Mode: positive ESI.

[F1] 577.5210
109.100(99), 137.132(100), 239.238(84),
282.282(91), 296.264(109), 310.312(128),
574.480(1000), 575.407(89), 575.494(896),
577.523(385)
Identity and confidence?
Tentative composition C37H69O4+. A better scan would help confirm this. Much of the strong signal is not assigned to this ion. RT = 10.6 min

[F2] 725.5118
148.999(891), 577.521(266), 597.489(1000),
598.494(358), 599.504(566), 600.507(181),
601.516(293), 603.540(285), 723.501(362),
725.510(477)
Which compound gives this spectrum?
Ion C39H75NaO8P+, likely [M+Na]+ of C39H75O8P; structure open. Class: Glycerophospholipids. RT = 11.0 min.
Peaks: m/z 725.510 precursor; m/z 601.516 C37H70NaO4+ loss of C2H5O4P; m/z 599.504 C37H68NaO4+ loss of C2H7O4P; m/z 577.521 C37H69O4+ loss of C2H6NaO4P
Ranked candidates for C39H75O8P [M+Na]+: 1-palmitoyl-2-oleoyl-glycero-3-phosphoethanol, CCCCCCCCC=CCCCCCCCC(=O)OC(COC(=O)CCCCCCCCCCCCCCC)COP(=O)(O)OCC 0.30; CCCCCCCCC=CCCCCCCCC(=O)OCC(COP(=O)(O)OCC)OC(=O)CCCCCCCCCCCCCCC 0.11; none of these 0.59

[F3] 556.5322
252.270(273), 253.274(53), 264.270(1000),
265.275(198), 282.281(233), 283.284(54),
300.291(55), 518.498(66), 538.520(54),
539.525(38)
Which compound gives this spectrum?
A weak lead: Cer 34:0;O3, C34H69NO4, [M+H]+. RT = 11.0 min.
Peaks: m/z 538.520 C34H68NO3+ loss of H2O; m/z 300.291 C18H38NO2+; m/z 282.281 C18H36NO+; m/z 264.270 C18H34N+; m/z 252.270 C17H34N+

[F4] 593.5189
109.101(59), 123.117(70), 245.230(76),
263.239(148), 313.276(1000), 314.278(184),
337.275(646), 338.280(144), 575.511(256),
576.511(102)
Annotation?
Composition C37H69O5+; not identified further. RT = 11.2 min

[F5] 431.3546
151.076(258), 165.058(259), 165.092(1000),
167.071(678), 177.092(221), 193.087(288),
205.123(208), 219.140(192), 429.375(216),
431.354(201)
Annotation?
Tentative composition C28H47O3+. A better scan would help confirm this. RT = 10.7 min.
Peaks: m/z 431.354 precursor; m/z 205.123 C13H17O2+; m/z 193.087 C11H13O3+; m/z 177.092 C11H13O2+; m/z 167.071 C9H11O3+; m/z 165.092 C10H13O2+; m/z 151.076 C9H11O2+
Ranked candidates for C28H46O3 [M+H]+: CC1=C(C)C2=C(CCC(C)(CCCC(C)CCCC(C)CCCC(C)C)O2)C(=O)C1=O 0.07; CC(=CCC1=C(O)C(C)=C(C)C(=O)C1=O)CCCC(C)CCCC(C)CCCC(C)C 0.04; Cc1c(O)cc2c(c1C)OC(C)(CCCC(C)CCCC(C)CCCC(C)C)CC2=O 0.03; none of these 0.86

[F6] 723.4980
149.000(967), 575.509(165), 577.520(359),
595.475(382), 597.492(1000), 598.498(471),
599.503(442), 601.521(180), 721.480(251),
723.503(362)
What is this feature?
Tentative composition C39H73NaO8P+. RT = 11.1 min

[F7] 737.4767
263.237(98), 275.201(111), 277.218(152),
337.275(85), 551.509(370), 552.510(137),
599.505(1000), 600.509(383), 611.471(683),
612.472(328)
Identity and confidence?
No annotation. RT = 10.8 min

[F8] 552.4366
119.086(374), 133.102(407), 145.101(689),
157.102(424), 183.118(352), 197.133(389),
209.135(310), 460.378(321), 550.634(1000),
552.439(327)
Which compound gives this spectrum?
Low-mass fragments fit 157.102 C12H13+, 145.101 C11H13+, 133.102 C10H13+, 119.086 C9H11+. RT = 11.2 min

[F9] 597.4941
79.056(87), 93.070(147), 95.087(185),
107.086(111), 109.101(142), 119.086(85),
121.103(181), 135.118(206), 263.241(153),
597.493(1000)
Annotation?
Low-mass fragments fit 135.118 C10H15+, 119.086 C9H11+, 109.101 C8H13+, 107.086 C8H11+, 93.070 C7H9+. RT = 11.3 min

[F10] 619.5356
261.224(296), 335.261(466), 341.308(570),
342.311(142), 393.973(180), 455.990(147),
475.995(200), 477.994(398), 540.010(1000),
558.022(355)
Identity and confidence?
Composition C39H71O5+; not identified further. Much of the strong signal is not assigned to this ion. RT = 11.3 min

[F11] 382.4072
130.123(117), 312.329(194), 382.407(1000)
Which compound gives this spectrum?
Tentative composition C25H52NO+. A better scan would help confirm this. RT = 10.7 min

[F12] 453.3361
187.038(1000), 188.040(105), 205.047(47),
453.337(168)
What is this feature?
Tentative composition C28H46NaO3+. RT = 10.7 min

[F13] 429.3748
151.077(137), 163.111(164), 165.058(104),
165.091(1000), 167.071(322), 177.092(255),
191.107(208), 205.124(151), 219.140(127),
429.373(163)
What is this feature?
Tentative composition C29H49O2+. RT = 10.7 min.
Peaks: m/z 429.373 precursor; m/z 205.124 C13H17O2+; m/z 191.107 C12H15O2+; m/z 177.092 C11H13O2+; m/z 165.091 C10H13O2+; m/z 163.111 C11H15O+
Ranked candidates: Cc1c(C)c2c(c(C)c1O)C=CC(C)(CCCC(C)CCCC(C)CCCC(C)C)O2 as [M+H]+ 0.30; Tocopherylquinone, CC1=C(C)C(=O)C(CCC(C)(O)CCCC(C)CCCC(C)CCCC(C)C)=C(C)C1=O as [M+H-H2O]+ 0.07; none of these 0.63

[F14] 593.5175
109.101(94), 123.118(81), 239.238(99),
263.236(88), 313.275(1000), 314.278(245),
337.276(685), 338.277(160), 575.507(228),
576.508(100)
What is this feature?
Tentative composition C37H69O5+. RT = 10.6 min.
Peaks: m/z 575.507 C37H67O4+ loss of H2O; m/z 337.276 C21H37O3+; m/z 313.275 C19H37O3+; m/z 263.236 C18H31O+; m/z 239.238 C16H31O+; m/z 123.118 C9H15+; m/z 109.101 C8H13+

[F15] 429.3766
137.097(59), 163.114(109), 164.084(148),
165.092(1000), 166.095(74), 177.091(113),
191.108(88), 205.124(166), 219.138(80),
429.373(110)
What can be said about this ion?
Ion C29H49O2+, likely [M+H]+ of C29H48O2; structure open. Class: Prenol lipids. RT = 11.1 min.
Peaks: m/z 429.373 precursor; m/z 219.138 C14H19O2+; m/z 205.124 C13H17O2+; m/z 191.108 C12H15O2+; m/z 177.091 C11H13O2+; m/z 165.092 C10H13O2+; m/z 164.084 C10H12O2+•; m/z 137.097 C9H13O+
Ranked candidates for C29H48O2 [M+H]+: C=C(C)CCCC(C)CCCC(C)CCCC1(C)CCc2c(C)c(O)c(C)c(C)c2O1 0.30; C=C(C)C(CCC(C)CCCC(C)C)CCC1(C)CCc2c(C)c(O)c(C)c(C)c2O1 0.03; none of these 0.67

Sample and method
Source given for the study: food metagenome
Acquired on: maXis
Material: Beans_dry_cooked_NS_as_to_type_and_as_to_fat_added_in_cooking
Setting: solid material, frozen
Food category: food_source_plant
Method: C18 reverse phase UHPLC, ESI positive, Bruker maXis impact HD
Extract: ethanol-water (19:1)
Title: GFOP - Food - Beverage - Data set 1
